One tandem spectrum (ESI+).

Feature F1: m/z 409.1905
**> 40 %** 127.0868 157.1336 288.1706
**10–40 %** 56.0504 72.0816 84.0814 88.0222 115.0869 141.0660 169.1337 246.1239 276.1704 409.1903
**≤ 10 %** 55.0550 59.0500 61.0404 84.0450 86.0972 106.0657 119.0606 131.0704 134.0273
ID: Ion formula probably C19H29N4O4S+. CE 27.5.
Ranked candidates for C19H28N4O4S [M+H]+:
  C=CCN(C)S(=O)(=O)c1ccc(NC(=O)N2CCCC(NC(=O)CC)C2)cc1 (15%)
  other (85%)
Fragment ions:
  409.1903: precursor
  288.1706: C16H22N3O2+
  276.1704: C15H22N3O2+
  246.1239: C13H16N3O2+
  169.1337: C9H17N2O+
  157.1336: C8H17N2O+
  141.0660: C6H9N2O2+
  127.0868: C6H11N2O+
  115.0869: C5H11N2O+
  106.0657: C7H8N+
  88.0222: C3H6NS+
  84.0814: C5H10N+
  72.0816: C4H10N+
  59.0500: C3H7O+
  56.0504: C3H6N+
  55.0550: C4H7+

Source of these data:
Organism listed for the study: Adiantum capillus-veneris
MS platform: Q Exactive
Study: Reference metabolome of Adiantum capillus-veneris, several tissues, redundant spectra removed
